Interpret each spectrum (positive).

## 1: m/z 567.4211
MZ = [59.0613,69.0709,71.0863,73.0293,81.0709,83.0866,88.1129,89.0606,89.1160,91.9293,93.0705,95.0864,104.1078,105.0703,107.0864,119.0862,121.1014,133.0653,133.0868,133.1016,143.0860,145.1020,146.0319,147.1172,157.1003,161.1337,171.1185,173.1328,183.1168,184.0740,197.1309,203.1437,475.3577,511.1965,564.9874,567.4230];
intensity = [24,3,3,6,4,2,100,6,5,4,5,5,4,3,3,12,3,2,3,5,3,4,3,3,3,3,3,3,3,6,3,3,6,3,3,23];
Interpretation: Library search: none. Formula: undetermined. By mass alone: 119.0862 C9H11+, 89.0606 C4H9O2+, 88.1129 C5H14N+, 73.0293 C3H5O2+, 59.0613 C2H7N2+. Observed at 7.0 min.

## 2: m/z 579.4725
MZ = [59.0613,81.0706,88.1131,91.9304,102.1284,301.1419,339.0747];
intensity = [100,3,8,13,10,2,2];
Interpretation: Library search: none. Ranked ion formulas (unconfirmed): C34H63N2O5+, score 0.52. Assuming C34H63N2O5+: assigned ions: 102.1284 C6H16N+, 88.1131 C5H14N+, 59.0613 C2H7N2+. Observed at 7.0 min.

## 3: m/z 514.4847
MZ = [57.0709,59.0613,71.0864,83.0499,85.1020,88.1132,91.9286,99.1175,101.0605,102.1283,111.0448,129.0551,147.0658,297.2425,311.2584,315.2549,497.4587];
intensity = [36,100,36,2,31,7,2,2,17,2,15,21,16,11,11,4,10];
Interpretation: Likely formula C31H60O4 ([M+NH4]+, ion C31H64NO4+). Likely class: Fatty Acyls. Observed at 7.1 min.
Chance of each structure for C31H60O4 [M+NH4]+: 1-O-dodecyl 6-O-tridecyl hexanedioate, CCCCCCCCCCCCCOC(=O)CCCCC(=O)OCCCCCCCCCCCC (0.11); CC(C)CCCCCCCCCCOC(=O)CCCCC(=O)OCCCCCCCCCC(C)C (in silico) (0.04); something else (0.85)
Fragment ions: 497.4587: C31H61O4+ loss of NH3; 315.2549: C18H35O4+; 147.0658: C6H11O4+; 129.0551: C6H9O3+; 111.0448: C6H7O2+; 101.0605: C5H9O2+; 85.1020: C6H13+; 71.0864: C5H11+; 57.0709: C4H9+

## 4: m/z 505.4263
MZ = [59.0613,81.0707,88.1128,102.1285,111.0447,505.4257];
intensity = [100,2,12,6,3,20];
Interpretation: Best ion formula, uncertain: C30H58NaO4+. Another ion of the same compound would help confirm this. Some main peaks are unassigned, so the spectrum may be mixed. Observed at 7.5 min.

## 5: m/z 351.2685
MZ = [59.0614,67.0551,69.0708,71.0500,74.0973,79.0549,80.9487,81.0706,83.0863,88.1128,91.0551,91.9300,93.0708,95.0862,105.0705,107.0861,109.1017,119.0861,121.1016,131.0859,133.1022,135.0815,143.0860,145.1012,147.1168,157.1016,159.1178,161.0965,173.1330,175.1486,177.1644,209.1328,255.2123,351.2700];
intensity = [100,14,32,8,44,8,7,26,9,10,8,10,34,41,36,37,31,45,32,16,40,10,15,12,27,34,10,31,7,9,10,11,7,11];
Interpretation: The ion is C25H35O+. Observed at 7.7 min.
Fragment ions: 351.2700: C25H35O+ (precursor); 255.2123: C19H27+ loss of C6H8O; 209.1328: C16H17+; 177.1644: C13H21+; 175.1486: C13H19+; 173.1330: C13H17+; 161.0965: C11H13O+; 159.1178: C12H15+; 157.1016: C12H13+; 147.1168: C11H15+; 145.1012: C11H13+; 143.0860: C11H11+; 135.0815: C9H11O+; 133.1022: C10H13+; 131.0859: C10H11+; 121.1016: C9H13+; 119.0861: C9H11+; 109.1017: C8H13+; 107.0861: C8H11+; 105.0705: C8H9+; 95.0862: C7H11+; 93.0708: C7H9+; 91.0551: C7H7+; 83.0863: C6H11+; 81.0706: C6H9+; 79.0549: C6H7+; 71.0500: C4H7O+; 69.0708: C5H9+; 67.0551: C5H7+

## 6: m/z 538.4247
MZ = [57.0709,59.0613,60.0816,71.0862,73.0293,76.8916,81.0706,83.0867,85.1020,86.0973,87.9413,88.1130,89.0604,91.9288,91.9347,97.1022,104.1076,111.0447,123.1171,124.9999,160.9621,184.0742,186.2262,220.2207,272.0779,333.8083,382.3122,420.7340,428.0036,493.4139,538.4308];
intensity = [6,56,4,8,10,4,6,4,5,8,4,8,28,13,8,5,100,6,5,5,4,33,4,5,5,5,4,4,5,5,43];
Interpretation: A weak lead: LPC O-20:0, C28H60NO6P, [M+H]+. Observed at 7.7 min.
Fragment ions: 538.4308: C28H61NO6P+ (precursor); 382.3122: C19H45NO4P+; 124.9999: C2H6O4P+; 123.1171: C9H15+; 111.0447: C6H7O2+; 104.1076: C5H14NO+; 97.1022: C7H13+; 88.1130: C5H14N+; 86.0973: C5H12N+; 85.1020: C6H13+; 81.0706: C6H9+; 73.0293: C3H5O2+; 71.0862: C5H11+; 60.0816: C3H10N+; 57.0709: C4H9+

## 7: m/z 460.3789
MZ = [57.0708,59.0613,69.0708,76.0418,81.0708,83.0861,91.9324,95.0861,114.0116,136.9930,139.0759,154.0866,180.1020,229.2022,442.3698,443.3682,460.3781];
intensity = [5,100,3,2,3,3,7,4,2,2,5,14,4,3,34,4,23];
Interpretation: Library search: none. Formula: undetermined. Neutral losses: H2O to 442.3698. By mass alone: 59.0613 C2H7N2+. Observed at 7.7 min.

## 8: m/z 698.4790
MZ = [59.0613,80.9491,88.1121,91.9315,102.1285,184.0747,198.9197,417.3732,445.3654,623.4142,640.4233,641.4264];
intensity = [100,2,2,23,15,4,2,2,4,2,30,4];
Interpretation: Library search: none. Formula: undetermined. By mass alone: 102.1285 C6H16N+, 59.0613 C2H7N2+. Observed at 8.0 min.

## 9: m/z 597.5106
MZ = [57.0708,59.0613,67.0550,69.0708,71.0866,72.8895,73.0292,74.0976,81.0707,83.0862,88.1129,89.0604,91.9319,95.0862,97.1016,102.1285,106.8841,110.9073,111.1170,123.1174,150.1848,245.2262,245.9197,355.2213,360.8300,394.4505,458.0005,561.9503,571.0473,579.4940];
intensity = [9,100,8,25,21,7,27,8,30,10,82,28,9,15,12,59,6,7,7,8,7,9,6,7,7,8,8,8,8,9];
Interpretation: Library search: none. Formula: undetermined. By mass alone: 123.1174 C9H15+, 111.1170 C8H15+, 102.1285 C6H16N+, 97.1016 C7H13+, 95.0862 C7H11+, 89.0604 C4H9O2+, 88.1129 C5H14N+, 83.0862 C6H11+, 81.0707 C6H9+, 74.0976 C4H12N+, 73.0292 C3H5O2+, 71.0866 C5H11+, 69.0708 C5H9+, 67.0550 C5H7+, 59.0613 C2H7N2+, 57.0708 C4H9+. Possible markers: 89.0604 (polyethylene glycol unit). Observed at 8.0 min.

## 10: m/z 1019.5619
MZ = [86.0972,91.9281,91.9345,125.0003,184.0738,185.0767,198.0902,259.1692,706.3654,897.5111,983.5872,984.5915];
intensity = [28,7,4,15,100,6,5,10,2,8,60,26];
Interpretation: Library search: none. Formula: undetermined. Neutral losses: HCl to 983.5872. By mass alone: 86.0972 C5H12N+. Observed at 8.6 min.

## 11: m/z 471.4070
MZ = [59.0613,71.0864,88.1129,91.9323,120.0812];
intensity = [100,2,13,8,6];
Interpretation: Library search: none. Ranked ion formulas (unconfirmed): C29H51N4O+, score 0.33. By mass alone: 120.0812 C8H10N+, 88.1129 C5H14N+, 59.0613 C2H7N2+. Observed at 9.4 min.

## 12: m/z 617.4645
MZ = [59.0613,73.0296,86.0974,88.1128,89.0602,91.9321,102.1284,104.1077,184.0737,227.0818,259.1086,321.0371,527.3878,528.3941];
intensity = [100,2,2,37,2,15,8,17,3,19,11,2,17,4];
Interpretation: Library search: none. Ranked ion formulas (unconfirmed): C33H66N2O6P+, score 0.08. By mass alone: 104.1077 C5H14NO+, 102.1284 C6H16N+, 88.1128 C5H14N+, 59.0613 C2H7N2+. Possible markers: 104.1077 (choline). Observed at 9.5 min.

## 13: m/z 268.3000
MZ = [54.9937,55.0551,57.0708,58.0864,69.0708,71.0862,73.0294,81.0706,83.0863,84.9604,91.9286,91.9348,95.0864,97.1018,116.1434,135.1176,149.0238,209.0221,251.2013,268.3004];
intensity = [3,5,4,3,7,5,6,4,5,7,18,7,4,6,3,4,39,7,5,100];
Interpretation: Best ion formula, uncertain: C18H38N+. The call may need more than this one scan. Observed at 9.6 min.

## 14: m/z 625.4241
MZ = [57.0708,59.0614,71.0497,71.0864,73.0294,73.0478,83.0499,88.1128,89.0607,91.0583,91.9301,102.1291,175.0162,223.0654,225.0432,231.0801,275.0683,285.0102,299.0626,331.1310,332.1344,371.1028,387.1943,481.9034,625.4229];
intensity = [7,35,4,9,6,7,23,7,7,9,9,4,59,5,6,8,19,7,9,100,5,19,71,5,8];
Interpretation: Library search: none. Formula: undetermined. By mass alone: 89.0607 C4H9O2+, 88.1128 C5H14N+, 73.0294 C3H5O2+, 71.0864 C5H11+, 59.0614 C2H7N2+, 57.0708 C4H9+. Observed at 10.8 min.

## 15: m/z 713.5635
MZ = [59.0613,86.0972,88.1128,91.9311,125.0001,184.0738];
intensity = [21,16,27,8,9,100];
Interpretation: Best ion formula, uncertain: C40H78N2O6P+. Observed at 10.8 min.
Fragment ions: 125.0001: C2H6O4P+; 88.1128: C5H14N+; 86.0972: C5H12N+; 59.0613: C2H7N2+

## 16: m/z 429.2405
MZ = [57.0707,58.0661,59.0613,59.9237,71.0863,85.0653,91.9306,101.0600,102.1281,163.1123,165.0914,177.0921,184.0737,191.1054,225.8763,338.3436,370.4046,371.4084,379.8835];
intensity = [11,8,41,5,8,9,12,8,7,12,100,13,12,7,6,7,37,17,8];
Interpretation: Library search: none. Formula: undetermined. By mass alone: 102.1281 C6H16N+, 71.0863 C5H11+, 59.0613 C2H7N2+, 58.0661 C3H8N+, 57.0707 C4H9+. Observed at 10.8 min.

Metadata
Source: Homo sapiens
MS platform: Q-Exactive
Preparation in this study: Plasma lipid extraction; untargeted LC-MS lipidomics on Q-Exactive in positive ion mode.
Material: plasma
Clinical group: normal control
Method: positive mode LC-MS, Q-Exactive
Project: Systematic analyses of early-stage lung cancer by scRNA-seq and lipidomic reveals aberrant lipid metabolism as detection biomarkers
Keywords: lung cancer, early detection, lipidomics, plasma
